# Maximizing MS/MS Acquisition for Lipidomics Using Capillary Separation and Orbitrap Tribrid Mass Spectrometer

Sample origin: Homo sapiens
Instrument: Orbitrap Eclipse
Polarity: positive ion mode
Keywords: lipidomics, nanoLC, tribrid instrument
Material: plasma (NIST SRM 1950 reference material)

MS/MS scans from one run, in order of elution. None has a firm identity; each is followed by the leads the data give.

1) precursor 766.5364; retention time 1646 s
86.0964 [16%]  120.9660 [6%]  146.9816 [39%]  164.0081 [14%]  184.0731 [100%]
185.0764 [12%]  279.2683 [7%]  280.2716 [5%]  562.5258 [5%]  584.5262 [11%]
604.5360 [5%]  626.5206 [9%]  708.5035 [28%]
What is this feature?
Tentative composition C41H78NNaO8P+.
Peak assignments: 626.5206: C35H74NNaO4P+; 279.2683: C19H35O+; 164.0081: C2H8NNaO4P+; 146.9816: C2H5NaO4P+; 86.0964: C5H12N+

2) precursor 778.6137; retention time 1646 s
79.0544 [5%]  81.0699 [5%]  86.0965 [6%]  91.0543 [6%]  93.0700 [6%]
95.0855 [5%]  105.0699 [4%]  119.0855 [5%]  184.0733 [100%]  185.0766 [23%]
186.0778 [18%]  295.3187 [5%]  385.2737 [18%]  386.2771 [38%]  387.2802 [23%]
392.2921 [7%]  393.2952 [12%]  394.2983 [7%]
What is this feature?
By mass alone: 93.0700 C7H9+, 91.0543 C7H7+, 86.0965 C5H12N+, 81.0699 C6H9+, 79.0544 C6H7+.

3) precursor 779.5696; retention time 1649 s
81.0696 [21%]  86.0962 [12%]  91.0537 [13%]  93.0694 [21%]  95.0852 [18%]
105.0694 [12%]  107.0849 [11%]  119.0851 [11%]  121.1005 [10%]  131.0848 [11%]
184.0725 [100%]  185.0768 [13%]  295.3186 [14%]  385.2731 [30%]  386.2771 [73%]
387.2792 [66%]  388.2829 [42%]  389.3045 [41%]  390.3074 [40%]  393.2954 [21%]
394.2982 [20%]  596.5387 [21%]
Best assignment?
Tentative composition C44H80N2O7P+.
Peak assignments: 596.5387: C40H70NO2+; 389.3045: C25H41O3+; 388.2829: C24H38NO3+; 385.2731: C25H37O3+; 184.0725: C5H15NO4P+; 131.0848: C10H11+; 121.1005: C9H13+; 119.0851: C9H11+; 107.0849: C8H11+; 105.0694: C8H9+; 95.0852: C7H11+; 93.0694: C7H9+; 91.0537: C7H7+; 86.0962: C5H12N+; 81.0696: C6H9+

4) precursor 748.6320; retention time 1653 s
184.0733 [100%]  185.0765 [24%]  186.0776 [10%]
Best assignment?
Tentative formulas, best first: C41H87N3O6P+, score 0.45.

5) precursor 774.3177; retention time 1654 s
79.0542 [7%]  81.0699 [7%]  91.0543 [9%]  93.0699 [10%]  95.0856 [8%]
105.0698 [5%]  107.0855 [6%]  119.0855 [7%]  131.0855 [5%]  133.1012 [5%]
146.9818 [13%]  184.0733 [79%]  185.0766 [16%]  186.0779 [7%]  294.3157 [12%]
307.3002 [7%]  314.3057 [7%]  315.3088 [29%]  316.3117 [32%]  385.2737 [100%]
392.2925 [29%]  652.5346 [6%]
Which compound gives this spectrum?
By mass alone: 133.1012 C10H13+, 131.0855 C10H11+, 119.0855 C9H11+, 107.0855 C8H11+, 105.0698 C8H9+, 95.0856 C7H11+, 93.0699 C7H9+, 91.0543 C7H7+, 81.0699 C6H9+, 79.0542 C6H7+.

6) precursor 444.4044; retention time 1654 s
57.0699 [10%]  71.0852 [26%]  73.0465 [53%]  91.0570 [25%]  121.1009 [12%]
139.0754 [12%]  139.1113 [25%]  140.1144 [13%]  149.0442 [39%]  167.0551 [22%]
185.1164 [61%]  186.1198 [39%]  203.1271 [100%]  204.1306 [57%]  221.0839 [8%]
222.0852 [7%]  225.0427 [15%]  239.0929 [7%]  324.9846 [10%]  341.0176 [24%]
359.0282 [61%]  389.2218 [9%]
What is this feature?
Ion C26H54NO4+, likely [M+NH4]+ of C26H50O4; structure open. Much of the strong signal is not assigned to this ion.

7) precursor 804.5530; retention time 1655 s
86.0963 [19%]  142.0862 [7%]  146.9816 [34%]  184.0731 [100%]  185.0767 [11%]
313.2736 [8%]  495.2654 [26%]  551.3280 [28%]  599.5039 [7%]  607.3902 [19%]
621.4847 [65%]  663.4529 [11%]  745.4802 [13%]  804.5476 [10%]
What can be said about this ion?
Tentative composition C44H80NNaO8P+. Likely class: Glycerophospholipids.
Peak assignments: 804.5476: C44H80NNaO8P+ (precursor); 663.4529: C42H64O4P+; 313.2736: C19H37O3+; 146.9816: C2H5NaO4P+; 142.0862: C7H12NO2+; 86.0963: C5H12N+

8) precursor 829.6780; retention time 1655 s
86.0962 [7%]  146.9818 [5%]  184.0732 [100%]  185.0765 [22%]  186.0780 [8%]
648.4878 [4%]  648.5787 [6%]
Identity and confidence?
Tentative composition C47H94N2O7P+.
Peak assignments: 184.0732: C5H15NO4P+; 86.0962: C5H12N+

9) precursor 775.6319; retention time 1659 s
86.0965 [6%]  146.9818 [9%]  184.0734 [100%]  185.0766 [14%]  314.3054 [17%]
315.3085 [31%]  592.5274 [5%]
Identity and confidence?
Tentative composition C43H88N2O7P+.
Peak assignments: 592.5274: C37H70NO4+; 314.3054: C19H40NO2+; 184.0734: C5H15NO4P+; 86.0965: C5H12N+

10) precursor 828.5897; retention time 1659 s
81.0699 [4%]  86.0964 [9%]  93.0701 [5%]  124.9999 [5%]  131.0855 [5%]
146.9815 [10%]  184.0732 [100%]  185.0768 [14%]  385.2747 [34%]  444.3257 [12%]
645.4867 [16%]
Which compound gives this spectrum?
Tentative composition C49H83NO7P+.
Peak assignments: 645.4867: C43H65O4+; 444.3257: C31H42NO+; 385.2747: C28H35N+•; 184.0732: C5H15NO4P+; 131.0855: C10H11+; 124.9999: C2H6O4P+; 93.0701: C7H9+; 86.0964: C5H12N+; 81.0699: C6H9+

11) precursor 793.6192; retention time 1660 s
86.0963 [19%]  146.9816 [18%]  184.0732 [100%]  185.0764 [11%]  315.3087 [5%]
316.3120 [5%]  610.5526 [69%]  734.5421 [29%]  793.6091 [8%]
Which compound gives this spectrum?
Mass differences fit C3H9N to 734.5421. By mass alone: 86.0963 C5H12N+. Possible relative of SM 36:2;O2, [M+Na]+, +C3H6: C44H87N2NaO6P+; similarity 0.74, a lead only.

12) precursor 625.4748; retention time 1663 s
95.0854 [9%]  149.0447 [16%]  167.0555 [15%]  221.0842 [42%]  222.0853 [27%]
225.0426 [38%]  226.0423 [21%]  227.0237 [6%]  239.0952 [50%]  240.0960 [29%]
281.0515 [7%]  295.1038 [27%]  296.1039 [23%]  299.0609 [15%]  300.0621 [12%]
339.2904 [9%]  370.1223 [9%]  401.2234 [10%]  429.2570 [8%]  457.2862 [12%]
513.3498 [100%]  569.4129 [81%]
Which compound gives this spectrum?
By mass alone: 167.0555 C6H7N4O2+, 95.0854 C7H11+.

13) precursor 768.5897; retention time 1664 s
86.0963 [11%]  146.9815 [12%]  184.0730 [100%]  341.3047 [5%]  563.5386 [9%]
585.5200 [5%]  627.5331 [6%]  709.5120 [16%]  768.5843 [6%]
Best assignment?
Tentative composition C44H83NO7P+. Likely class: Glycerophospholipids. A better scan would help confirm this.
Peak assignments: 768.5843: C44H83NO7P+ (precursor); 709.5120: C41H74O7P+ (loss of C3H9N); 627.5331: C41H71O4+; 563.5386: C37H71O3+; 341.3047: C21H41O3+; 184.0730: C5H15NO4P+; 86.0963: C5H12N+

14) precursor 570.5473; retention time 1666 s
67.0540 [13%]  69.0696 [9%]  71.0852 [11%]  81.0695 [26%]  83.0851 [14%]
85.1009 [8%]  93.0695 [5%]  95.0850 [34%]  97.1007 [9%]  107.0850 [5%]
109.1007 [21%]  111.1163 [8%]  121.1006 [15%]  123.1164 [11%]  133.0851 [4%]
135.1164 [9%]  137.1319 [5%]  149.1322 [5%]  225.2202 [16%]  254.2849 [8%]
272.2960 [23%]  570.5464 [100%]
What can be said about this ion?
By mass alone: 149.1322 C11H17+, 137.1319 C10H17+, 135.1164 C10H15+, 123.1164 C9H15+, 121.1006 C9H13+, 111.1163 C8H15+, 109.1007 C8H13+, 107.0850 C8H11+, 97.1007 C7H13+, 95.0850 C7H11+, 93.0695 C7H9+, 85.1009 C6H13+, 83.0851 C6H11+, 81.0695 C6H9+, 71.0852 C5H11+, 69.0696 C5H9+, 67.0540 C5H7+.

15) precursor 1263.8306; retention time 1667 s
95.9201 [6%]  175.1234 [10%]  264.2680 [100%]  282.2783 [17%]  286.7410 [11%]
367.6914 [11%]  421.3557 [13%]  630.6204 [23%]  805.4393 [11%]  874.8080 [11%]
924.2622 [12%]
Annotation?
Tentative composition C65H119N2O21+. Likely class: Sphingolipids.
Peak assignments: 805.4393: C36H69O19+; 421.3557: C29H45N2+; 282.2783: C18H36NO+; 264.2680: C18H34N+; 175.1234: C11H15N2+
Ranked candidates for C65H118N2O21 [M+H]+: GM3 d18:1/24:1, CCCCCCCCC=CCCCCCCCCCCCCCC(=O)NC(COC1OC(CO)C(OC2OC(CO)C(O)C(OC3(C(=O)O)CC(O)C(NC(C)=O)C(C(O)C(O)CO)O3)C2O)C(O)C1O)C(O)C=CCCCCCCCCCCCCC (0.37); GM3 d20:0/22:2, CCCCCC=CCC=CCCCCCCCCCCCC(=O)NC(COC1OC(CO)C(OC2OC(CO)C(O)C(OC3(C(=O)O)CC(O)C(NC(C)=O)C(C(O)C(O)CO)O3)C2O)C(O)C1O)C(O)CCCCCCCCCCCCCCCCC (0.04); something else (0.59)

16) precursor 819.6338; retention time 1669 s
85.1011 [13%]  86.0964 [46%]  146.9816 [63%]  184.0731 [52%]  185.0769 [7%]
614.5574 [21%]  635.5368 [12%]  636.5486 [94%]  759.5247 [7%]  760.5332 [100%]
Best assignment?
By mass alone: 86.0964 C5H12N+, 85.1011 C6H13+.

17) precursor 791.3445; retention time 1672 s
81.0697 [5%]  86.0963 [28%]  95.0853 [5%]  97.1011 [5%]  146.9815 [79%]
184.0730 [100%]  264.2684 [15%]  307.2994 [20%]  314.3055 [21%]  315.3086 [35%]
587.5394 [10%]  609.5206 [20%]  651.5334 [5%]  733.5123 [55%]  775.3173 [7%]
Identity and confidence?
By mass alone: 95.0853 C7H11+, 86.0963 C5H12N+, 81.0697 C6H9+.

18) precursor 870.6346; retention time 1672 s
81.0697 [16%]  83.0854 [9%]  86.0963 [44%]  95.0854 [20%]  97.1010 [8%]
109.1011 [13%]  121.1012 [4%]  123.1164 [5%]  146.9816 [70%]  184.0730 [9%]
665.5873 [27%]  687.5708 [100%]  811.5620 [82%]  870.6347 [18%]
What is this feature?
By mass alone: 109.1011 C8H13+, 97.1010 C7H13+, 95.0854 C7H11+, 86.0963 C5H12N+, 83.0854 C6H11+, 81.0697 C6H9+.

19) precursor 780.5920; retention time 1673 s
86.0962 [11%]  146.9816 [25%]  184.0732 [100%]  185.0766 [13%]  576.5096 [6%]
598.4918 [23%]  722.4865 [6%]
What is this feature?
Tentative composition C45H83NO7P+.
Peak assignments: 598.4918: C39H66O4+•; 576.5096: C33H71NO4P+; 184.0732: C5H15NO4P+; 86.0962: C5H12N+

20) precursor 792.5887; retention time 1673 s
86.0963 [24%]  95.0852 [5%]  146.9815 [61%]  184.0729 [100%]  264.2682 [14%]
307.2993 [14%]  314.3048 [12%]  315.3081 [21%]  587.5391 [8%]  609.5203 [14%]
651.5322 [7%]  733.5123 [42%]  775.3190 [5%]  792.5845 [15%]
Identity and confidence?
Tentative composition C44H84NNaO7P+. Likely class: Glycerophospholipids.
Peak assignments: 792.5845: C44H84NNaO7P+ (precursor); 733.5123: C41H75NaO7P+ (loss of C3H9N); 587.5391: C39H71O3+; 314.3048: C19H40NO2+; 307.2993: C21H39O+; 264.2682: C18H34N+; 146.9815: C2H5NaO4P+; 95.0852: C7H11+; 86.0963: C5H12N+

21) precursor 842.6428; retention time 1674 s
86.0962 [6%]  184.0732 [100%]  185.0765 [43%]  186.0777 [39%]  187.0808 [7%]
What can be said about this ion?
Tentative composition C47H90N2O8P+.

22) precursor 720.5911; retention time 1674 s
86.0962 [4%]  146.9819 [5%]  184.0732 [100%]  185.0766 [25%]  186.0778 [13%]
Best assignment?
Likely the lipid PC O-32:0 (C40H82NO7P, [M+H]+).
Peak assignments: 184.0732: C5H15NO4P+; 86.0962: C5H12N+
